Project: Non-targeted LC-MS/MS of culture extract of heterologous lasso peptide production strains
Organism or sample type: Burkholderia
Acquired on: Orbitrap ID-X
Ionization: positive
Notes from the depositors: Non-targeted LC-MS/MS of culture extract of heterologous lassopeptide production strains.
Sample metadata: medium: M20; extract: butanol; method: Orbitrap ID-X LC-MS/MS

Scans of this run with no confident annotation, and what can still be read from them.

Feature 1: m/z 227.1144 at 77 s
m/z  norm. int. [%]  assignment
198.980  100
95.085  83  C7H11+
67.054  81  C5H7+
81.070  76  C6H9+
216.991  72
55.054  70  C4H7+
69.070  56  C5H9+
110.071  49  C5H8N3+
153.077  44  C6H9N4O+ loss of C3H6O2
93.070  43  C7H9+
72.080  42  C4H10N+
107.085  40
79.054  37  C6H7+
72.937  35
127.979  27
109.101  27
57.070  25  C4H9+
70.065  24  C4H8N+
Assignment: Likely formula C9H14N4O3 ([M+H]+, ion C9H15N4O3+).

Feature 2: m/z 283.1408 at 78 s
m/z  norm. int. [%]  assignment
138.066  100  C6H8N3O+
139.074  13  C6H9N3O+•
81.045  12  C4H5N2+
140.082  10  C6H10N3O+
283.141  8  precursor
155.093  7  C6H11N4O+
255.146  5  C11H19N4O3+ loss of CO
225.135  5  C10H17N4O2+ loss of C2H2O2
95.060  5  C5H7N2+
253.130  4  C11H17N4O3+ loss of CH2O
101.060  3
Assignment: Likely formula C12H18N4O4 ([M+H]+, ion C12H19N4O4+).

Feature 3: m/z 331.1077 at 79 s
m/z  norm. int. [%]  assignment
138.066  100  C6H8N3O+
155.093  15  C6H11N4O+
267.091  14  C11H15N4O2S+ loss of CH2O2 + H2O
236.073  9
131.016  6  C5H7O2S+
95.060  5  C5H7N2+
156.077  4
183.088  4
Assignment: Likely formula C12H18N4O5S ([M+H]+, ion C12H19N4O5S+). This scan alone may not settle the call.
Possible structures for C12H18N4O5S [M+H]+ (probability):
CC(=C(CCO)S(=O)(=O)O)N(C=O)Cc1cnc(C)nc1N (24%)
none of these (76%)

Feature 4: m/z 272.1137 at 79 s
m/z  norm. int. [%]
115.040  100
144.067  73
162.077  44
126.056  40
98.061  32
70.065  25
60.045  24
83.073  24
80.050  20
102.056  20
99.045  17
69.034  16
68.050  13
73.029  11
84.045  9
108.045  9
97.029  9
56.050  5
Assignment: Neutral losses: C6H10O4 to 126.056, C8H13NO5 to 69.034. By mass alone: 162.077 C7H8N5+, 108.045 C6H6NO+, 102.056 C4H8NO2+, 99.045 C5H7O2+, 98.061 C5H8NO+, 97.029 C5H5O2+, 84.045 C4H6NO+, 80.050 C5H6N+, 73.029 C3H5O2+, 70.065 C4H8N+, 69.034 C4H5O+, 68.050 C4H6N+, 60.045 C2H6NO+, 56.050 C3H6N+. No formula scored well. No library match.

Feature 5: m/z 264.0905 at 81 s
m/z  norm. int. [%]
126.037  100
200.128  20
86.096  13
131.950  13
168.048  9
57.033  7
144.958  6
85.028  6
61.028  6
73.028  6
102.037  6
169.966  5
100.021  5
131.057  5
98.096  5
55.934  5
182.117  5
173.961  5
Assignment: Ranked ion formulas (unconfirmed): C10H18NO5S+ 0.67. The first would be C10H17NO5S as [M+H]+. Assuming C10H18NO5S+: fragment formulas: 200.128 C10H18NO3+, 182.117 C10H16NO2+, 168.048 C8H10NOS+, 126.037 C6H8NS+, 102.037 C4H8NS+, 100.021 C4H6NS+, 98.096 C6H12N+, 86.096 C5H12N+, 85.028 C4H5O2+, 73.028 C3H5O2+, 61.028 C2H5O2+, 57.033 C3H5O+. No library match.

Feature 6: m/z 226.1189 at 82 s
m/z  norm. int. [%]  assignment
166.087  100  C9H12NO2+ loss of CH4N2O
168.066  53  C8H10NO3+ loss of C2H6N2
70.065  37  C4H8N+
150.055  37  C8H8NO2+ loss of C2H8N2O
208.097  30
148.076  21  C9H10NO+ loss of CH6N2O2
84.044  10  C4H6NO+
137.084  10  C8H11NO+•
122.060  8  C7H8NO+
94.065  6  C6H8N+
123.068  5
147.068  5
190.087  3
Assignment: Likely formula C10H15N3O3 ([M+H]+, ion C10H16N3O3+).

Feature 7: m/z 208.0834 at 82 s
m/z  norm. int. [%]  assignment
193.060  100  C7H7N5O2+•
166.086  28
208.083  12  precursor
151.037  9
150.055  8
148.076  7
137.083  7
169.049  7
123.068  4
162.092  4
Assignment: Tentative composition C8H10N5O2+.

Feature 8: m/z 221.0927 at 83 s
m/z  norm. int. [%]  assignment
158.060  100  C10H8NO+ loss of CH5NO2
130.065  90  C9H8N+ loss of C2H5NO3
175.087  78  C10H11N2O+ loss of CH2O2
132.044  61  C8H6NO+ loss of C3H7NO2
157.076  33  C10H9N2+ loss of CH2O2 + H2O
94.065  10  C6H8N+
72.081  6
82.029  5  C4H4NO+
221.091  4  precursor
148.076  4
Assignment: Tentatively Oxindolylalanine, NC(CC1C(=O)Nc2ccccc21)C(=O)O (C11H12N2O3, [M+H]+).
Possible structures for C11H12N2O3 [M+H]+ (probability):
Oxindolylalanine, NC(CC1C(=O)Nc2ccccc21)C(=O)O (56%)
O=C(O)C1CC2c3ccccc3NOC2N1 (6%)
O=C(O)C1CC2(O)c3ccccc3NC2N1 (5%)
none of these (33%)

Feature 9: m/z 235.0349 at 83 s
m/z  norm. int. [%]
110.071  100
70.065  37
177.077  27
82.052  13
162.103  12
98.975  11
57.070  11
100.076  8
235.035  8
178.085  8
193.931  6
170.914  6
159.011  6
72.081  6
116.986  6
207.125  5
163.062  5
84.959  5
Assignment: By mass alone: 57.070 C4H9+. No formula scored well. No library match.

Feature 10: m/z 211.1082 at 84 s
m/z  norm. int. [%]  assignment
152.071  100  C8H10NO2+ loss of C2H5NO
134.060  73  C8H8NO+ loss of C2H7NO2
140.071  13  C7H10NO2+ loss of C3H5NO
211.108  9  precursor
124.076  7  C7H10NO+ loss of C3H5NO2
151.087  5  C8H11N2O+ loss of C2H4O2
70.065  3
Assignment: Tentatively CC(=O)NCc1c(CO)cnc(C)c1O (C10H14N2O3, [M+H]+). Likely class: Pyridines and derivatives.
Possible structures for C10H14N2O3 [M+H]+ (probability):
CC(=O)NCc1c(CO)cnc(C)c1O (64%)
CC(=O)NCc1c(C)cc(C)n(O)c1=O (4%)
CC(=O)OCc1cnc(C)c(O)c1CN (4%)
none of these (28%)

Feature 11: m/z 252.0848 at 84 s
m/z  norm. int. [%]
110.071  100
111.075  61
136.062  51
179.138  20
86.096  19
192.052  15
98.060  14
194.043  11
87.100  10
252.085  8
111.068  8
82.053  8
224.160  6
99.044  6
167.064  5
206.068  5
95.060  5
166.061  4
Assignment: Tentative composition C10H15NNaO5+. Another ion of the same compound would help confirm this.

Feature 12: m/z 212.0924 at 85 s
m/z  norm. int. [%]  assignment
84.044  100  C4H6NO+
83.049  50  C5H7O+
130.050  32  C5H8NO3+ loss of C5H6O
81.033  9  C5H5O+
153.074  7
55.054  6  C4H7+
55.934  6
135.064  4
70.065  4
Assignment: Likely formula C10H13NO4 ([M+H]+, ion C10H14NO4+). Likely class: Carboxylic acids and derivatives.

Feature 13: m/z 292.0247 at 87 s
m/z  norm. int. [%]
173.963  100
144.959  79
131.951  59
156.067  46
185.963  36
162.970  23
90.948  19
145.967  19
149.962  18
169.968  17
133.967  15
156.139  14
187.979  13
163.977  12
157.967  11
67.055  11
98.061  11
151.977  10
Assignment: Likely inorganic or metal-containing ion.

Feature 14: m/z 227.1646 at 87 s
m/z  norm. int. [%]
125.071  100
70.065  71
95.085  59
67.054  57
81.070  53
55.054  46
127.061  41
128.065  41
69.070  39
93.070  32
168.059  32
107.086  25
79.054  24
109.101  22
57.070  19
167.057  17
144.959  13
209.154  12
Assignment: Neutral losses: H2O to 209.154. By mass alone: 109.101 C8H13+, 107.086 C8H11+, 95.085 C7H11+, 93.070 C7H9+, 81.070 C6H9+, 79.054 C6H7+, 69.070 C5H9+, 67.054 C5H7+, 57.070 C4H9+, 55.054 C4H7+. No formula scored well. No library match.

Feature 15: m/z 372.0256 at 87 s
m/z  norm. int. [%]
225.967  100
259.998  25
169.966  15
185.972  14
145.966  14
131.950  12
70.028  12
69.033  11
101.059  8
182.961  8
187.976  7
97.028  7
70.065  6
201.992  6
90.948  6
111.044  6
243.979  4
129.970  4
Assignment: Likely inorganic or metal-containing ion.
